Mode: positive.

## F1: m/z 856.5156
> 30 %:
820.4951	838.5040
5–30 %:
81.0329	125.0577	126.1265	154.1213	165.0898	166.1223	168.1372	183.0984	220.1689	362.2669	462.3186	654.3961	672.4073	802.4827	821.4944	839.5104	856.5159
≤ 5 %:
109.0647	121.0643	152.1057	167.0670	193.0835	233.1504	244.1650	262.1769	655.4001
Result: Ion formula C48H74NO12+; adduct and structure open. Observed at 337 s.

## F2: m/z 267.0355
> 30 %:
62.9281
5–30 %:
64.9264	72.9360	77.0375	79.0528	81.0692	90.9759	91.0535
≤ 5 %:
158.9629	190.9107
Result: Reads as inorganic or metal-containing ion. Confidence 0.65. Observed at 590 s.

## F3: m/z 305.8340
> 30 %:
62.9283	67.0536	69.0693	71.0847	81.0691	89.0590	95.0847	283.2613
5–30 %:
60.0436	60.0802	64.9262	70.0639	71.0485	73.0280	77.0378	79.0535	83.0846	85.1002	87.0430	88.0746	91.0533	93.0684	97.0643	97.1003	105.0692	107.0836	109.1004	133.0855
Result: Reads as siloxane background ion. A better scan would help confirm this. Confidence 0.92. Observed at 428 s.

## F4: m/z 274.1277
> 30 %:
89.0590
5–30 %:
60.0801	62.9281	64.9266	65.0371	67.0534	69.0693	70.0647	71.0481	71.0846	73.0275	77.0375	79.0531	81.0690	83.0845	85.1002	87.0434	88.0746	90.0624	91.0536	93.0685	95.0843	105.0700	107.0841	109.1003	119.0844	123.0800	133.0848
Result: Tentative composition C12H20NO6+. Confidence 0.71. Observed at 349 s.
Fragment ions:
- 109.1003: C8H13+
- 105.0700: C8H9+
- 91.0536: C7H7+
- 89.0590: C4H9O2+
- 87.0434: C4H7O2+
- 85.1002: C6H13+
- 81.0690: C6H9+
- 73.0275: C3H5O2+
- 71.0846: C5H11+
- 69.0693: C5H9+
- 67.0534: C5H7+

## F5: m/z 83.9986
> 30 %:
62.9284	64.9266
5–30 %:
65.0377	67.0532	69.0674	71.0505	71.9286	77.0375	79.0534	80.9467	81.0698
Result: Reads as inorganic or metal-containing ion. Confidence 0.80. Observed at 42 s.

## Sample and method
MS platform: 6540 Q-TOF LC/MS
Preparation in this study: Purified toxin standards analysed by reverse-phase LC-MS/MS on an Agilent 6540 Q-TOF.
Material: azaspiracid AZA-1
Run type: standard
Data set: MetaboLights MTBLS599 - GNPS Marine toxins spectral database for dereplication purpose
MassIVE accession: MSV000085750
